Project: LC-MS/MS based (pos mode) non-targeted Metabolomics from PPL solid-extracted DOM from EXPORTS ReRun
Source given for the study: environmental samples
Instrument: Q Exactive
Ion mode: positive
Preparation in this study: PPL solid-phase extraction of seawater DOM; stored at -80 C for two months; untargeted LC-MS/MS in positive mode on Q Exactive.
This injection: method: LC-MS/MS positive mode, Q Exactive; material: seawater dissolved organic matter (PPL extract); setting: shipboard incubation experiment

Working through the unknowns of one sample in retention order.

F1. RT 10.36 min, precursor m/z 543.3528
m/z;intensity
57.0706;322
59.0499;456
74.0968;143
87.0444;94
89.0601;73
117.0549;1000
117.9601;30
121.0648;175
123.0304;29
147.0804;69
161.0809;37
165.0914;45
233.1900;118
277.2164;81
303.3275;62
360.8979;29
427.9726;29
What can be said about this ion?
Assigned ions: 117.0549 C5H9O3+, 59.0499 C3H7O+. [M+H]+ of C29H50O9; a weak lead is CCCCCCCCc1ccc(OCCOCCOCCOCCOCCOCCOCC(=O)OC)cc1 or something close to it. Class: Phenol ethers. Estimated probability 0.52.
Possible structures for C29H50O9 [M+H]+ (probability): CCCCCCCCc1ccc(OCCOCCOCCOCCOCCOCCOCC(=O)OC)cc1: 0.18; none of these: 0.82

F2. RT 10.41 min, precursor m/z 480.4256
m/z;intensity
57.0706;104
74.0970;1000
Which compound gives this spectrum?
Ion formula probably C26H58NO6+. Class: Organooxygen compounds. Estimated probability 0.87.

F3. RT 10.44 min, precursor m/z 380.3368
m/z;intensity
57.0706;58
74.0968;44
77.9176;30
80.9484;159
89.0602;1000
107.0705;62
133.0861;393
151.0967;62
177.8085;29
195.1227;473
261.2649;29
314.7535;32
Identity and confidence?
Fragments: 195.1227 C8H19O5+, 151.0967 C6H15O4+, 107.0705 C4H11O3+. [M+NH4]+ of C20H42O5; a weak lead is 3,6,9,12-Tetraoxatetracosan-1-ol, CCCCCCCCCCCCOCCOCCOCCOCCO or something close to it. Class: Organooxygen compounds. Estimated probability 0.68.
Possible structures for C20H42O5 [M+NH4]+ (probability): 3,6,9,12-Tetraoxatetracosan-1-ol, CCCCCCCCCCCCOCCOCCOCCOCCO: 0.68; 2-[2-[2-(2-dodecan-2-yloxyethoxy)ethoxy]ethoxy]ethanol, CCCCCCCCCCC(C)OCCOCCOCCOCCO: 0.09; 2-[2-[2-(2-dodecan-3-yloxyethoxy)ethoxy]ethoxy]ethanol, CCCCCCCCCC(CC)OCCOCCOCCOCCO: 0.06; none of these: 0.17

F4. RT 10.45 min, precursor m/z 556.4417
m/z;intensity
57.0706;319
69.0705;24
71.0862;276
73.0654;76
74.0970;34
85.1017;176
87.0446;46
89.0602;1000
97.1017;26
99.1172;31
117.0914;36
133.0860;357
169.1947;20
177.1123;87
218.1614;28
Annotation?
Assigned ions: 177.1123 C8H17O4+, 133.0860 C6H13O3+, 89.0602 C4H9O2+, 85.1017 C6H13+, 71.0862 C5H11+, 57.0706 C4H9+. Likely Octaethylene glycol monododecyl ether, CCCCCCCCCCCCOCCOCCOCCOCCOCCOCCOCCOCCO or a close isomer (C28H58O9, [M+NH4]+). Class: Organooxygen compounds. Estimated probability 0.74.
Possible structures for C28H58O9 [M+NH4]+ (probability): Octaethylene glycol monododecyl ether, CCCCCCCCCCCCOCCOCCOCCOCCOCCOCCOCCOCCO: 0.74; none of these: 0.26

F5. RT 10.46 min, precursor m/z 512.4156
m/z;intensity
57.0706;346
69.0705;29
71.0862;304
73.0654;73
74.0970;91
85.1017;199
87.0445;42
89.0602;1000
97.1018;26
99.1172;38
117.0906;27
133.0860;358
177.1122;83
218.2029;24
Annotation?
[M+NH4]+ of C26H54O8; a weak lead is Dodecylheptaglycol, CCCCCCCCCCCCOCCOCCOCCOCCOCCOCCOCCO or something close to it. Class: Organooxygen compounds. Estimated probability 0.53.
Possible structures for C26H54O8 [M+NH4]+ (probability): Dodecylheptaglycol, CCCCCCCCCCCCOCCOCCOCCOCCOCCOCCOCCO: 0.53; none of these: 0.47

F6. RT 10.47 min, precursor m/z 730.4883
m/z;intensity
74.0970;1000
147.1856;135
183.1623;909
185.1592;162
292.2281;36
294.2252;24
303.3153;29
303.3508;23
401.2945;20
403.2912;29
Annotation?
Small ions: 74.0970 C4H12N+. Tentative formulas, best first: C42H68NO9+, score 0.49.

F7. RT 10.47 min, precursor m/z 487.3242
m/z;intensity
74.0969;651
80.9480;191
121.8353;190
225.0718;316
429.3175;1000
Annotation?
Ion formula probably C24H48NaO8+. This scan alone may not settle the call.

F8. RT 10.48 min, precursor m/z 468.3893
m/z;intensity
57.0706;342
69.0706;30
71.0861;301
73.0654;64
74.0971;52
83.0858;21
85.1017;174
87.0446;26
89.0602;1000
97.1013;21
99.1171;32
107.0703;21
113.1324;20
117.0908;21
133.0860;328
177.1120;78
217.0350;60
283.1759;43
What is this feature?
[M+NH4]+ of C24H50O7; a weak lead is Hexaethylene glycol monododecyl ether, CCCCCCCCCCCCOCCOCCOCCOCCOCCOCCO or something close to it. Class: Organooxygen compounds. Estimated probability 0.56.
Possible structures for C24H50O7 [M+NH4]+ (probability): Hexaethylene glycol monododecyl ether, CCCCCCCCCCCCOCCOCCOCCOCCOCCOCCO: 0.56; none of these: 0.44

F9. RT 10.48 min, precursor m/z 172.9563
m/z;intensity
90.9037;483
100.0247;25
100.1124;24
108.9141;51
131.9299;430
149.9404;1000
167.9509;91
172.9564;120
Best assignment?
Reads as inorganic or metal-containing ion. Estimated probability 0.80.

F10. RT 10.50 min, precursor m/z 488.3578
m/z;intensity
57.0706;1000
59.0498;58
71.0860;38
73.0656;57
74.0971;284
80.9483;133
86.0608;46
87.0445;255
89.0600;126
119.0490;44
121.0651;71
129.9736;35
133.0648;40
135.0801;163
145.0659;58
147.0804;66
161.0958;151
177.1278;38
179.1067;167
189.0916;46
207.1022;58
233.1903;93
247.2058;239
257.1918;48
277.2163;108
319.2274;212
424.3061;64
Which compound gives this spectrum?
Small ions: 147.0804 C10H11O+, 121.0651 C8H9O+, 89.0600 C4H9O2+, 87.0445 C4H7O2+, 59.0498 C3H7O+.

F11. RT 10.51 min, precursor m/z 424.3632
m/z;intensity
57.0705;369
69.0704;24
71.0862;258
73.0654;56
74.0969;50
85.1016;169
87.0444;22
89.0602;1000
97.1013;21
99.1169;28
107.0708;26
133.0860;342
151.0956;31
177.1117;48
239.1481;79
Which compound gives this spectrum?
Main product ions: 85.1016 C6H13+, 73.0654 C4H9O+, 71.0862 C5H11+, 57.0705 C4H9+. [M+NH4]+ of C22H46O6; a weak lead is Laureth-5, CCCCCCCCCCCCOCCOCCOCCOCCOCCO or something close to it. Class: Organooxygen compounds. Estimated probability 0.69.
Possible structures for C22H46O6 [M+NH4]+ (probability): Laureth-5, CCCCCCCCCCCCOCCOCCOCCOCCOCCO: 0.69; CCCCCC(C)CCCCCOCCOCCOCCOCCOCCO: 0.07; CCCCCCCCC(C)CCOCCOCCOCCOCCOCCO: 0.06; CCCCCCC(C)CCCCOCCOCCOCCOCCOCCO: 0.03; none of these: 0.15

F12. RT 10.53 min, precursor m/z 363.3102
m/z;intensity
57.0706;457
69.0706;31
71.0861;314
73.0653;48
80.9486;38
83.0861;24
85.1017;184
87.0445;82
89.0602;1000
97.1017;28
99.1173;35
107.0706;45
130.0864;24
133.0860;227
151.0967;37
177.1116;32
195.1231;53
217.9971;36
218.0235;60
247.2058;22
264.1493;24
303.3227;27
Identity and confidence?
Peaks explained: 85.1017 C6H13+, 71.0861 C5H11+, 57.0706 C4H9+. Likely 3,6,9,12-Tetraoxatetracosan-1-ol, CCCCCCCCCCCCOCCOCCOCCOCCO or a close isomer (C20H42O5, [M+H]+). Class: Organooxygen compounds. Estimated probability 0.88.
Possible structures for C20H42O5 [M+H]+ (probability): 3,6,9,12-Tetraoxatetracosan-1-ol, CCCCCCCCCCCCOCCOCCOCCOCCO: 0.88; none of these: 0.12

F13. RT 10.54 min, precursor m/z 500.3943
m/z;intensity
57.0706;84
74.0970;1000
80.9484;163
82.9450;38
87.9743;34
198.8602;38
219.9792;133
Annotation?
Small ions: 74.0970 C4H12N+. Tentative formulas, best first: C28H54NO6+, score 0.32.

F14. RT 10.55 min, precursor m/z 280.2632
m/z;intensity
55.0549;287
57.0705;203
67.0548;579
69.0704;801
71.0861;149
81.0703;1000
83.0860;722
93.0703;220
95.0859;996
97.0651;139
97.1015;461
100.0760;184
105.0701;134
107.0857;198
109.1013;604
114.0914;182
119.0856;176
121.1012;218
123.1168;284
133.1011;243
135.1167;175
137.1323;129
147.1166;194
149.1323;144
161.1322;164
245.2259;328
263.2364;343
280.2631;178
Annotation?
Losses from the precursor: NH3 to 263.2364, H2O + NH3 to 245.2259. Peaks explained: 109.1013 C8H13+, 95.0859 C7H11+, 83.0860 C6H11+, 81.0703 C6H9+, 69.0704 C5H9+, 67.0548 C5H7+. Tentatively the lipid FA 18:2 amide (C18H33NO, [M+H]+). Estimated probability 0.66.

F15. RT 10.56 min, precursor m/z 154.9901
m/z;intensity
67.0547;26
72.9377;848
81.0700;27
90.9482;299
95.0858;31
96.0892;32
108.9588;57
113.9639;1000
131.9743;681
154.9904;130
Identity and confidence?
Reads as inorganic or metal-containing ion. Estimated probability 0.80.

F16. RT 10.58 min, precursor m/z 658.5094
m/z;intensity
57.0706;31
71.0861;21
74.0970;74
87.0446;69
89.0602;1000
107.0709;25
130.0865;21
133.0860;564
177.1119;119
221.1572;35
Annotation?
Peaks explained: 177.1119 C8H17O4+, 133.0860 C6H13O3+, 89.0602 C4H9O2+, 87.0446 C4H7O2+. Ion C33H72NO11+, likely [M+NH4]+ of C33H68O11; structure open. Class: Organooxygen compounds. Estimated probability 0.77.
Possible structures for C33H68O11 [M+NH4]+ (probability): C13-Alcohol-10-ethoxylate, CCCCCCCCCCCCCOCCOCCOCCOCCOCCOCCOCCOCCOCCOCCO: 0.23; CCCCCCCCCCCC(C)OCCOCCOCCOCCOCCOCCOCCOCCOCCOCCO: 0.20; CC(C)CCCCCCCCCCOCCOCCOCCOCCOCCOCCOCCOCCOCCOCCO: 0.05; none of these: 0.52

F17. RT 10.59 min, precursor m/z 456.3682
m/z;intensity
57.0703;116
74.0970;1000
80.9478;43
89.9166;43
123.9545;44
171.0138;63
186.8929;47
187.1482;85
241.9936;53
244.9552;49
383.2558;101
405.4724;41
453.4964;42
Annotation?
Tentative formulas, best first: C26H50NO5+, score 0.75. The first would be C26H49NO5 as [M+H]+. Under C26H50NO5+: main product ions: 187.1482 C14H19+, 74.0970 C4H12N+, 57.0703 C4H9+.

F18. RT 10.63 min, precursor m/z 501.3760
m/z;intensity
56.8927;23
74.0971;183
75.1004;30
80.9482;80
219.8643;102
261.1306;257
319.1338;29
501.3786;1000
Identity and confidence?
Ion C26H54NaO7+, likely [M+Na]+ of C26H54O7; structure open.

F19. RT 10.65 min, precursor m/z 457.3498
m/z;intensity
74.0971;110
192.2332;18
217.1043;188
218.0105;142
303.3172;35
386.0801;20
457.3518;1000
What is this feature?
Ion formula probably C24H50NaO6+. This scan alone may not settle the call.
